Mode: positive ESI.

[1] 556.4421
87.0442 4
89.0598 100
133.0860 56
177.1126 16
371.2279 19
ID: [M+NH4]+ of C28H58O9; probably Octaethylene glycol monododecyl ether, CCCCCCCCCCCCOCCOCCOCCOCCOCCOCCOCCOCCO or a near isomer. Likely class: Organooxygen compounds. RT 6.9 min.
Possible structures for C28H58O9 [M+NH4]+ (probability): 74% Octaethylene glycol monododecyl ether, CCCCCCCCCCCCOCCOCCOCCOCCOCCOCCOCCOCCO; 26% not listed
Annotated peaks: m/z 371.2279 C16H35O9+; m/z 177.1126 C8H17O4+; m/z 133.0860 C6H13O3+; m/z 89.0598 C4H9O2+; m/z 87.0442 C4H7O2+

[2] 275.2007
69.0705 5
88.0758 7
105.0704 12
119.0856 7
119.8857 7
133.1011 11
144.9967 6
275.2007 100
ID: C18H27O2+; most likely C18H26O2 as [M+H]+. No structure assigned. RT 7.0 min.
Possible structures for C18H26O2 [M+H]+ (probability): 8% Cinmethylin, Cc1ccccc1COC1CC2(C(C)C)CCC1(C)O2; 3% CCC=CCC1C=CC=CCC=CCCCCC(=O)O1 (in silico); 89% not listed
Annotated peaks: m/z 275.2007 C18H27O2+ (precursor); m/z 133.1011 C10H13+; m/z 119.0856 C9H11+; m/z 105.0704 C8H9+; m/z 69.0705 C5H9+

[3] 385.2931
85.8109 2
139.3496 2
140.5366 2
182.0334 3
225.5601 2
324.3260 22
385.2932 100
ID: Composition C20H42NaO5+; not identified further. Another ion of the same compound would help confirm this. RT 7.0 min.

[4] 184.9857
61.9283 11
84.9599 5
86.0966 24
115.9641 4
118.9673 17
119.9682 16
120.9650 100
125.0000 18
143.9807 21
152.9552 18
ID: Reads as inorganic or metal-containing ion. RT 7.0 min.

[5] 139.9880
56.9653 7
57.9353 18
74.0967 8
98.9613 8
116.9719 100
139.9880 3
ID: Reads as inorganic or metal-containing ion. This scan alone may not settle the call. RT 7.0 min.

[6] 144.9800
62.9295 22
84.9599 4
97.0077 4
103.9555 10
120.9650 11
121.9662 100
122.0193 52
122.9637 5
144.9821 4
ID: Reads as inorganic or metal-containing ion. RT 6.9 min.

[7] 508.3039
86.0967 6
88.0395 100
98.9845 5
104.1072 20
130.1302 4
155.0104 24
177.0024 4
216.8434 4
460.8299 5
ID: Tentative composition C24H47NO8P+. Likely class: Glycerophospholipids. RT 7.1 min.
Annotated peaks: m/z 155.0104 C3H8O5P+; m/z 104.1072 C5H14NO+; m/z 98.9845 H4O4P+; m/z 88.0395 C3H6NO2+; m/z 86.0967 C5H12N+

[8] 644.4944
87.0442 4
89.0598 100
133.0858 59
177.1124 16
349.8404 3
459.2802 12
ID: C32H70NO11+; most likely C32H66O11 as [M+NH4]+. No structure assigned. Likely class: Organooxygen compounds. RT 6.9 min.
Possible structures for C32H66O11 [M+NH4]+ (probability): 37% CCCCCCCCCCCCOCCOCCOCCOCCOCCOCCOCCOCCOCCOCCO; 6% CC(C)CC(C)CC(CC(C)C)OCCOCCOCCOCCOCCOCCOCCOCCOCCOCCO; 4% CCCCCCCCCCC(C)OCCOCCOCCOCCOCCOCCOCCOCCOCCOCCO (in silico); 53% not listed
Annotated peaks: m/z 459.2802 C20H43O11+; m/z 177.1124 C8H17O4+; m/z 133.0858 C6H13O3+; m/z 89.0598 C4H9O2+

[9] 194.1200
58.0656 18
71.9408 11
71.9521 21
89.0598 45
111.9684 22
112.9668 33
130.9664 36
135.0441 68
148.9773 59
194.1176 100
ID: C11H16NO2+; most likely C11H15NO2 as [M+H]+. No structure assigned. RT 7.0 min.

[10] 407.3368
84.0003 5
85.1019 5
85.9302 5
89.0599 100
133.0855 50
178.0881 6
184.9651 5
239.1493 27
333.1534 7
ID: [M+H]+ of C22H46O6; probably Laureth-5, CCCCCCCCCCCCOCCOCCOCCOCCOCCO or a near isomer. Likely class: Organooxygen compounds. RT 7.0 min.
Possible structures for C22H46O6 [M+H]+ (probability): 71% Laureth-5, CCCCCCCCCCCCOCCOCCOCCOCCOCCO; 4% CCCCCCCCC(C)CCOCCOCCOCCOCCOCCO; 3% CCCCCCC(C)CCCCOCCOCCOCCOCCOCCO; 22% not listed
Annotated peaks: m/z 239.1493 C10H23O6+; m/z 85.1019 C6H13+

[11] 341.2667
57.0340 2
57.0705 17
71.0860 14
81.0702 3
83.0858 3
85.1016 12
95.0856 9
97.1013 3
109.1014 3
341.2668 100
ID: Tentatively Triethylene Glycol Monododecyl Ether, CCCCCCCCCCCCOCCOCCOCCO or a related isomer (C18H38O4, [M+Na]+). Likely class: Organooxygen compounds. Another ion of the same compound would help confirm this. RT 7.0 min.
Annotated peaks: m/z 341.2668 C18H38NaO4+ (precursor); m/z 109.1014 C8H13+; m/z 97.1013 C7H13+; m/z 95.0856 C7H11+; m/z 85.1016 C6H13+; m/z 83.0858 C6H11+; m/z 81.0702 C6H9+; m/z 71.0860 C5H11+; m/z 57.0705 C4H9+; m/z 57.0340 C3H5O+

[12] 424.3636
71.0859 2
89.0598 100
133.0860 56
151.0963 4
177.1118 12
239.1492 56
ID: [M+NH4]+ of C22H46O6; probably Laureth-5, CCCCCCCCCCCCOCCOCCOCCOCCOCCO or a near isomer. Likely class: Organooxygen compounds. RT 7.0 min.
Possible structures for C22H46O6 [M+NH4]+ (probability): 49% Laureth-5, CCCCCCCCCCCCOCCOCCOCCOCCOCCO; 17% CCCCCCCCCCC(C)OCCOCCOCCOCCOCCO; 9% CCCCCCCCCC(CC)OCCOCCOCCOCCOCCO; 4% CCCCCCCC(CCCC)OCCOCCOCCOCCOCCO; 21% not listed
Annotated peaks: m/z 239.1492 C10H23O6+

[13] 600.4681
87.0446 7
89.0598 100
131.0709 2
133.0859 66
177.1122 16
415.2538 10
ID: [M+NH4]+ of C30H62O10; probably Polidocanol, CCCCCCCCCCCCOCCOCCOCCOCCOCCOCCOCCOCCOCCO or a near isomer. Likely class: Organooxygen compounds. RT 6.9 min.
Possible structures for C30H62O10 [M+NH4]+ (probability): 86% Polidocanol, CCCCCCCCCCCCOCCOCCOCCOCCOCCOCCOCCOCCOCCO; 14% not listed
Annotated peaks: m/z 415.2538 C18H39O10+; m/z 177.1122 C8H17O4+; m/z 133.0859 C6H13O3+; m/z 89.0598 C4H9O2+; m/z 87.0446 C4H7O2+

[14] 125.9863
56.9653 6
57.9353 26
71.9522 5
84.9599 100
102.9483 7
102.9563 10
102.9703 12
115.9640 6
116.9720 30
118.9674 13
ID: Reads as inorganic or metal-containing ion. RT 6.9 min.

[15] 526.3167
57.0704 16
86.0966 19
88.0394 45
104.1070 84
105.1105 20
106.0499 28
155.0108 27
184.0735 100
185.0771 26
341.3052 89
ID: A weak lead: LPS 18:0, C24H48NO9P, [M+H]+. RT 7.0 min.
Annotated peaks: m/z 341.3052 C21H41O3+; m/z 184.0735 C5H15NO4P+; m/z 155.0108 C3H8O5P+; m/z 106.0499 C3H8NO3+; m/z 104.1070 C5H14NO+; m/z 88.0394 C3H6NO2+; m/z 86.0966 C5H12N+; m/z 57.0704 C4H9+

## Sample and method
Species: Mus musculus
Acquired on: Q Exactive
Study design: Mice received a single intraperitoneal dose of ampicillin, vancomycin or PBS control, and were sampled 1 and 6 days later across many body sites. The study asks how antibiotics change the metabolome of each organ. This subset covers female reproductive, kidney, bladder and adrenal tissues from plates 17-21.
Run details: method: C18 reverse phase, positive ESI, Q Exactive; sex: female; extract: methanol-water (1:1); material: uterus
Dataset: ABX 3D Mouse Plates 17-21
Tags: Antibiotics, mouse models
